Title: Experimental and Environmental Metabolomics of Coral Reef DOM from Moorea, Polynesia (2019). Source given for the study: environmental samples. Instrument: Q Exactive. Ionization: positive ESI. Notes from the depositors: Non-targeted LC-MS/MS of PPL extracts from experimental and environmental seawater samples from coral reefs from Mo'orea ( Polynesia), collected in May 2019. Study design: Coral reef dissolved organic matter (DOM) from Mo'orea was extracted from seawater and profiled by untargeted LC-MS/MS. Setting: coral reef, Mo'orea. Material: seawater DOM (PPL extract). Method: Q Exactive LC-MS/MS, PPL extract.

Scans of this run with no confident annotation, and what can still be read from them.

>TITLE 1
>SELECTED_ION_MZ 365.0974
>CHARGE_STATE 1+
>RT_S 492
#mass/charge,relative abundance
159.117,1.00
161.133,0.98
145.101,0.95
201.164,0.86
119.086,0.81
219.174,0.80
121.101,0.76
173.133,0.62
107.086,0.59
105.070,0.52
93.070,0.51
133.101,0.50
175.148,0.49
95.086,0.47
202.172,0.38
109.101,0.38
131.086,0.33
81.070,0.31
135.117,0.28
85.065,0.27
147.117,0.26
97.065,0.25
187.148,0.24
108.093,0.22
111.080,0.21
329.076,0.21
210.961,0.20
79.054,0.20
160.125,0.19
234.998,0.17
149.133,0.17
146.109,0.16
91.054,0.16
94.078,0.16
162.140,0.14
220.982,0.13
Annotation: Losses from the precursor: 2 H2O to 329.076. Fragments with one fitting formula: 161.133 C12H17+, 159.117 C12H15+, 149.133 C11H17+, 147.117 C11H15+, 145.101 C11H13+, 135.117 C10H15+, 133.101 C10H13+, 131.086 C10H11+, 121.101 C9H13+, 119.086 C9H11+, 111.080 C7H11O+, 109.101 C8H13+, 107.086 C8H11+, 105.070 C8H9+, 97.065 C6H9O+, 95.086 C7H11+, 93.070 C7H9+, 91.054 C7H7+, 85.065 C5H9O+, 81.070 C6H9+, 79.054 C6H7+. Commonly read as 91.054 (benzyl or tropylium), though other structures fit. Tentative formulas, best first: C19H22ClO3S+, score 0.47; C16H17N2O8+, score 0.19. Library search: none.

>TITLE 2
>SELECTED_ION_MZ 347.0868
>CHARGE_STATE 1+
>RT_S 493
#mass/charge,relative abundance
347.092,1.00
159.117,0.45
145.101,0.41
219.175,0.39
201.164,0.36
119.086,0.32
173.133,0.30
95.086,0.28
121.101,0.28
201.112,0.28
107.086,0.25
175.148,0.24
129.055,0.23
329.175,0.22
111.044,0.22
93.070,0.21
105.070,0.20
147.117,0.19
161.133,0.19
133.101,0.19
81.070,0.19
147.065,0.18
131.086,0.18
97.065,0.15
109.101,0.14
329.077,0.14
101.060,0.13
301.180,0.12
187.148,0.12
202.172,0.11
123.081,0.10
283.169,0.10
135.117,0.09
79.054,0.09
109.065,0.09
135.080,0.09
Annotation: Losses from the precursor: H2O to 329.077. Fragments with one fitting formula: 147.065 C6H11O4+, 145.101 C11H13+, 135.117 C10H15+, 135.080 C9H11O+, 133.101 C10H13+, 131.086 C10H11+, 129.055 C6H9O3+, 123.081 C8H11O+, 121.101 C9H13+, 119.086 C9H11+, 111.044 C6H7O2+, 109.101 C8H13+, 109.065 C7H9O+, 107.086 C8H11+, 105.070 C8H9+, 101.060 C5H9O2+, 97.065 C6H9O+, 95.086 C7H11+, 93.070 C7H9+, 81.070 C6H9+, 79.054 C6H7+. No confident formula. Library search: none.

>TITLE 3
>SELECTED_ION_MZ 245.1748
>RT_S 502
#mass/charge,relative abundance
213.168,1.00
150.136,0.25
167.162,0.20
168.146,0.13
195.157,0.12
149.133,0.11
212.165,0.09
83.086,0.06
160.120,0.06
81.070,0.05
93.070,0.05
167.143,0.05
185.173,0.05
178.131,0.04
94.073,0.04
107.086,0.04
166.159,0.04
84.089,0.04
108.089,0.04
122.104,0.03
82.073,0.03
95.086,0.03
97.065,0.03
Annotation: Ion formula probably C13H25O4+. Much of the strong signal is not assigned to this ion.

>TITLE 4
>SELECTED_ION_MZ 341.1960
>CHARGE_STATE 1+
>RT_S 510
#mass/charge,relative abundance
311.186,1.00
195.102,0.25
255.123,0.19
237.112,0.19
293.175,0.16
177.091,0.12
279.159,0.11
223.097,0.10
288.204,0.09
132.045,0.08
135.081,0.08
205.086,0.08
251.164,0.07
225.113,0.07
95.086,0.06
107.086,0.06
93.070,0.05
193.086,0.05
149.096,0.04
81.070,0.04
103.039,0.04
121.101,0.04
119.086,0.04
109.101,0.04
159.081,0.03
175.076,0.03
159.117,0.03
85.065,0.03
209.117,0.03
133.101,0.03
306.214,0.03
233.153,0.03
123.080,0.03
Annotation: Ion formula probably C18H29O6+.
Assigned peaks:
- m/z 81.070 C6H9+
- m/z 93.070 C7H9+
- m/z 95.086 C7H11+
- m/z 107.086 C8H11+
- m/z 135.081 C9H11O+
- m/z 149.096 C10H13O+
- m/z 177.091 C11H13O2+
- m/z 193.086 C11H13O3+
- m/z 195.102 C11H15O3+
- m/z 223.097 C12H15O4+
- m/z 225.113 C12H17O4+
- m/z 237.112 C13H17O4+
- m/z 251.164 C15H23O3+
- m/z 255.123 C13H19O5+
- m/z 279.159 C16H23O4+
- m/z 293.175 C17H25O4+
- m/z 311.186 C17H27O5+
Structure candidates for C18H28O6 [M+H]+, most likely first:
- COC(=O)CC1OC2OC3(C)CCC4C(C)CCC(C1C)C24OO3 (0.13)
- something else (0.87)

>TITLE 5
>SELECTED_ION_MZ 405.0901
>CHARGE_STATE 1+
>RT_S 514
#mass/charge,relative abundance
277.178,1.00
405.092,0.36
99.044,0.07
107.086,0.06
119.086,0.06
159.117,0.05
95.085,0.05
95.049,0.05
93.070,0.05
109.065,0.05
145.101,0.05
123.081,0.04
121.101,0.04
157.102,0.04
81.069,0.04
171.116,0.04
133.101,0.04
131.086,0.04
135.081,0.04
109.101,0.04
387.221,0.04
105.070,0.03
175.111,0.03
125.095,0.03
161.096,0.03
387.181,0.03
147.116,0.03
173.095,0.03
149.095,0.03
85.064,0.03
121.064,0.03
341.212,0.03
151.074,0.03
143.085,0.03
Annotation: Fragments with one fitting formula: 159.117 C12H15+, 119.086 C9H11+, 107.086 C8H11+, 99.044 C5H7O2+. No confident formula. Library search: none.

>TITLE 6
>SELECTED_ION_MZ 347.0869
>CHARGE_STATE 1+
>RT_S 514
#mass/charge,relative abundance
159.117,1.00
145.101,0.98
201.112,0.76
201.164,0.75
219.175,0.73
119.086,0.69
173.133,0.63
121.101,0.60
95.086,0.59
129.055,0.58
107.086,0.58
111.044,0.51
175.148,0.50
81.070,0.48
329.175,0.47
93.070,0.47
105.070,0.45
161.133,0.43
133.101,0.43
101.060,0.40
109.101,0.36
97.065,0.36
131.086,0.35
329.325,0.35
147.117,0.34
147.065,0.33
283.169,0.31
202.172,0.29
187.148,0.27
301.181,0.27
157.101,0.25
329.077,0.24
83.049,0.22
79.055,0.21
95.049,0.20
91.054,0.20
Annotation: Losses from the precursor: H2O to 329.077. Fragments with one fitting formula: 147.065 C6H11O4+, 145.101 C11H13+, 133.101 C10H13+, 131.086 C10H11+, 129.055 C6H9O3+, 121.101 C9H13+, 119.086 C9H11+, 111.044 C6H7O2+, 109.101 C8H13+, 107.086 C8H11+, 105.070 C8H9+, 101.060 C5H9O2+, 97.065 C6H9O+, 95.086 C7H11+, 95.049 C6H7O+, 93.070 C7H9+, 91.054 C7H7+, 83.049 C5H7O+, 81.070 C6H9+, 79.055 C6H7+. Commonly read as 91.054 (benzyl or tropylium), though other structures fit. Tentative formulas, best first: C12H21NaO8P+, score 0.30. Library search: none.

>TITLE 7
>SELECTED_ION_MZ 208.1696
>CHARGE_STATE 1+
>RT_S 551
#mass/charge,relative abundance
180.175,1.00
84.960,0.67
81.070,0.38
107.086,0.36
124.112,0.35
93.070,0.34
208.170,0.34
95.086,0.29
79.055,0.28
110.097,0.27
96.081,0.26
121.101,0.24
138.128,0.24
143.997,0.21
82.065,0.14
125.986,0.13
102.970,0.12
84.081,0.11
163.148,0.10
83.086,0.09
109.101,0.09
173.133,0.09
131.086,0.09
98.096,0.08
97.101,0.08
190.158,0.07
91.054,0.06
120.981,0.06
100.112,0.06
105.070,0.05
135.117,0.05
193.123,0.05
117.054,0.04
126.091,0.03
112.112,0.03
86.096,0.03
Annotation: Ion formula probably C13H22NO+.
Assigned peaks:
- m/z 79.055 C6H7+
- m/z 81.070 C6H9+
- m/z 82.065 C5H8N+
- m/z 83.086 C6H11+
- m/z 84.081 C5H10N+
- m/z 91.054 C7H7+
- m/z 93.070 C7H9+
- m/z 95.086 C7H11+
- m/z 96.081 C6H10N+
- m/z 97.101 C7H13+
- m/z 98.096 C6H12N+
- m/z 100.112 C6H14N+
- m/z 105.070 C8H9+
- m/z 107.086 C8H11+
- m/z 109.101 C8H13+
- m/z 110.097 C7H12N+
- m/z 121.101 C9H13+
- m/z 124.112 C8H14N+
- m/z 131.086 C10H11+
- m/z 135.117 C10H15+
- m/z 138.128 C9H16N+
- m/z 163.148 C12H19+
- m/z 173.133 C13H17+
- m/z 180.175 C12H22N+
- m/z 208.170 C13H22NO+ precursor

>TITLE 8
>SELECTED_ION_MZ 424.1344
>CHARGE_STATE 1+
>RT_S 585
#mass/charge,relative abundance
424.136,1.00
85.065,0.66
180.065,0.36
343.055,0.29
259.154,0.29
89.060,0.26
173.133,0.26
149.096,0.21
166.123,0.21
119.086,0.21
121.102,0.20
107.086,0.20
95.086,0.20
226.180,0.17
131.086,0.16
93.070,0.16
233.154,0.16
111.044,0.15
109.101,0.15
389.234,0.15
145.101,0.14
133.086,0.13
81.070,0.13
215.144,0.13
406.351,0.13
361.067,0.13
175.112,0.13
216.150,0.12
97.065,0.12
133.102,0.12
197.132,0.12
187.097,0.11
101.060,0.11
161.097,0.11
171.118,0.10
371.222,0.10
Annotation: Fragments with one fitting formula: 173.133 C13H17+, 166.123 C10H16NO+, 149.096 C10H13O+, 145.101 C11H13+, 133.102 C10H13+, 133.086 C6H13O3+, 131.086 C10H11+, 121.102 C9H13+, 119.086 C9H11+, 111.044 C6H7O2+, 109.101 C8H13+, 107.086 C8H11+, 101.060 C5H9O2+, 97.065 C6H9O+, 95.086 C7H11+, 93.070 C7H9+, 89.060 C4H9O2+, 85.065 C5H9O+, 81.070 C6H9+. Commonly read as 133.086 (polyethylene glycol unit), 89.060 (polyethylene glycol unit), though other structures fit. Tentative formulas, best first: C14H28NNaO10P+, score 0.21. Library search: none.

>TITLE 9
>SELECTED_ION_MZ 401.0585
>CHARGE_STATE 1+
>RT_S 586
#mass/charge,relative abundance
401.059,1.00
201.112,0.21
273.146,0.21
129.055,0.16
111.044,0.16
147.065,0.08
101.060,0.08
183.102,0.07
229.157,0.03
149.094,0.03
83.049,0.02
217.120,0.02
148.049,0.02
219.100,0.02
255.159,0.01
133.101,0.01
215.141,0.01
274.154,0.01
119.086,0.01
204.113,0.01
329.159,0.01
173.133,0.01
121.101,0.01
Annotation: Fragments with one fitting formula: 147.065 C6H11O4+, 133.101 C10H13+, 129.055 C6H9O3+, 111.044 C6H7O2+, 101.060 C5H9O2+, 83.049 C5H7O+. No confident formula. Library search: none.

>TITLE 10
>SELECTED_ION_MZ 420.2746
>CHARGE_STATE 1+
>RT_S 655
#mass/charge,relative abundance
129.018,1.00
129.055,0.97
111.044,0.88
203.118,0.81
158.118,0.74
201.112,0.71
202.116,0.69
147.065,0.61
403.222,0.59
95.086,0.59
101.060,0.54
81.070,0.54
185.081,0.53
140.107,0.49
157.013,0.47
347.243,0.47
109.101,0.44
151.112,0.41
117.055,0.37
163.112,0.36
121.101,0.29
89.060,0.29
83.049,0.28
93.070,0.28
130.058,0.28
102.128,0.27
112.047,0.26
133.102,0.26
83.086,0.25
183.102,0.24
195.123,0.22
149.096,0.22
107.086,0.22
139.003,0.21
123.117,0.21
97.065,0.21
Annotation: Ion formula probably C24H38NO5+.
Assigned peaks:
- m/z 81.070 C6H9+
- m/z 83.049 C5H7O+
- m/z 83.086 C6H11+
- m/z 93.070 C7H9+
- m/z 95.086 C7H11+
- m/z 97.065 C6H9O+
- m/z 101.060 C5H9O2+
- m/z 102.128 C6H16N+
- m/z 107.086 C8H11+
- m/z 109.101 C8H13+
- m/z 111.044 C6H7O2+
- m/z 117.055 C5H9O3+
- m/z 121.101 C9H13+
- m/z 123.117 C9H15+
- m/z 129.018 C5H5O4+
- m/z 129.055 C6H9O3+
- m/z 133.102 C10H13+
- m/z 140.107 C8H14NO+
- m/z 147.065 C6H11O4+
- m/z 149.096 C10H13O+
- m/z 151.112 C10H15O+
- m/z 157.013 C6H5O5+
- m/z 158.118 C8H16NO2+
- m/z 163.112 C11H15O+
- m/z 183.102 C10H15O3+
- m/z 185.081 C9H13O4+
- m/z 195.123 C8H19O5+
- m/z 201.112 C10H17O4+

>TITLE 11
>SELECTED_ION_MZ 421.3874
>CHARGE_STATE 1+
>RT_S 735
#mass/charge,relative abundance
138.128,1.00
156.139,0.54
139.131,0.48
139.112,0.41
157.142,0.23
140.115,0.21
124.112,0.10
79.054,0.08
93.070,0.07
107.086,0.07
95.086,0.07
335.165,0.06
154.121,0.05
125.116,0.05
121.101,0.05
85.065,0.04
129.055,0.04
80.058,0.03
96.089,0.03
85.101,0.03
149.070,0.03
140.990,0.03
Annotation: Ion formula probably C27H50NO2+. The selected precursor is its M+1 isotope peak.
